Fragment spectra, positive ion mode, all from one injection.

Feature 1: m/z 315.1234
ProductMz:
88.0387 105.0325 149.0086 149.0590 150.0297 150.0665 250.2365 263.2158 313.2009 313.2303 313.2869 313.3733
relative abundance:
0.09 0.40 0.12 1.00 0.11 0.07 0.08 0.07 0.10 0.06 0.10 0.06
Fragment formulas: 149.0590 C9H9O2+, 105.0325 C7H5O+. Likely Diethylene glycol dibenzoate, O=C(OCCOCCOC(=O)c1ccccc1)c1ccccc1 (C18H18O5, [M+H]+). RT 522 s.
Candidates for C18H18O5 [M+H]+, with the chance of each: Diethylene glycol dibenzoate, O=C(OCCOCCOC(=O)c1ccccc1)c1ccccc1: 0.85; something else: 0.15

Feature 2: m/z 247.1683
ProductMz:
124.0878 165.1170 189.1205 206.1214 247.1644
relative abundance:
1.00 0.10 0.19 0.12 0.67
The ion at 124.0878 would be the monomer if this is a proton-bound dimer. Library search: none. Formula candidates: C16H23O2+ 0.11. RT 480 s.

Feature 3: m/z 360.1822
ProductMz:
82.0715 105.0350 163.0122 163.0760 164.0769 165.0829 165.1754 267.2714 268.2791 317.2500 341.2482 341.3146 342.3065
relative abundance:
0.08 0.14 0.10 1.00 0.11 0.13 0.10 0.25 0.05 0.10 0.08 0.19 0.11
The ion is C20H26NO5+. A better scan would help confirm this. RT 466 s.

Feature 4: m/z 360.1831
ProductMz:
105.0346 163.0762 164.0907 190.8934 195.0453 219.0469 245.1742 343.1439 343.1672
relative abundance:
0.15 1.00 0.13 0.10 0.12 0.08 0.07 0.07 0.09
Tentatively Di(propylene glycol) dibenzoate, CC(COCC(C)OC(=O)c1ccccc1)OC(=O)c1ccccc1 (C20H22O5, [M+NH4]+). A better scan would help confirm this. RT 520 s.
Candidates for C20H22O5 [M+NH4]+, with the chance of each: Di(propylene glycol) dibenzoate, CC(COCC(C)OC(=O)c1ccccc1)OC(=O)c1ccccc1: 0.55; 2-(2-benzoyloxypropoxy)propyl benzoate, CC(COC(=O)c1ccccc1)OCC(C)OC(=O)c1ccccc1: 0.09; 2-(1-benzoyloxypropan-2-yloxy)propyl benzoate, CC(COC(=O)c1ccccc1)OC(C)COC(=O)c1ccccc1: 0.04; 3-(3-benzoyloxypropoxy)propyl benzoate, O=C(OCCCOCCCOC(=O)c1ccccc1)c1ccccc1: 0.03; something else: 0.29

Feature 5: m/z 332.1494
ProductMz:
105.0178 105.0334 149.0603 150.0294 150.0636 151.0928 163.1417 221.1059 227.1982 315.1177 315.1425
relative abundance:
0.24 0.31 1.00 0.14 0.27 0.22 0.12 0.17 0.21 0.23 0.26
The ion is C18H22NO5+. A better scan would help confirm this. RT 565 s.
Candidates for C18H18O5 [M+NH4]+, with the chance of each: Diethylene glycol dibenzoate, O=C(OCCOCCOC(=O)c1ccccc1)c1ccccc1: 0.30; something else: 0.70

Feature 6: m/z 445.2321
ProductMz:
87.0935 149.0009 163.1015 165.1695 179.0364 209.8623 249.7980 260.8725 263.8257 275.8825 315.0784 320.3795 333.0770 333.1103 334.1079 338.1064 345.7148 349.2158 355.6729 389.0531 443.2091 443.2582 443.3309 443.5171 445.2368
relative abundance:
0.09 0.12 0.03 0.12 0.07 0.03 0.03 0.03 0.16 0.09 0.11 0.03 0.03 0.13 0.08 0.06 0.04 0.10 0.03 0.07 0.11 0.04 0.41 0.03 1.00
Tentative composition C20H39NaO7P+. Another ion of the same compound would help confirm this. RT 530 s.

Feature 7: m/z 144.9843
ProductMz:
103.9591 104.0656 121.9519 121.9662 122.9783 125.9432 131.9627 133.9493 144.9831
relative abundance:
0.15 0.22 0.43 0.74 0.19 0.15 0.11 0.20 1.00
Reads as inorganic or metal-containing ion. RT 585 s.

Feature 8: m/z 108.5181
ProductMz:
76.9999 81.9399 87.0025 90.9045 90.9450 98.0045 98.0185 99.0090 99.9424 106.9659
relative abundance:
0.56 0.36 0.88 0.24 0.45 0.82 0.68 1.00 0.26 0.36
Reads as inorganic or metal-containing ion. A better scan would help confirm this. RT 598 s.

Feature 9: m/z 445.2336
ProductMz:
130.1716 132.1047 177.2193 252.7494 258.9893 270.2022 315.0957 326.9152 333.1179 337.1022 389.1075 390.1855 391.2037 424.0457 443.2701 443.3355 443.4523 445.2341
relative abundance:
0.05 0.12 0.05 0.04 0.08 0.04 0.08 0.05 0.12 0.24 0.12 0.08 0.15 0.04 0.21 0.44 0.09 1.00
Tentative composition C20H39NaO7P+. Another ion of the same compound would help confirm this. RT 557 s.

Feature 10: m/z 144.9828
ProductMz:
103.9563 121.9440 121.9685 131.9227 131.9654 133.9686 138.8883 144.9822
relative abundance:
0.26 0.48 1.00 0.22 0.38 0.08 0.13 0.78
Tentative composition C5H2N2NaS+. A better scan would help confirm this. Some main peaks are unassigned, so the spectrum may be mixed. RT 546 s.

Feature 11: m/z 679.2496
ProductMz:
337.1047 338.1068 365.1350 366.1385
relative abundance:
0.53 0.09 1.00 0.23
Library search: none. Formula candidates: C40H39O10+ 0.17. RT 494 s.

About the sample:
Mass spectrometer: maXis
This injection: run type: blank; method: reverse phase C18, positive ESI, maXis II
Data set: Postmortem interval prediction using metabolomics - Soil samples during body decomposition
Accession: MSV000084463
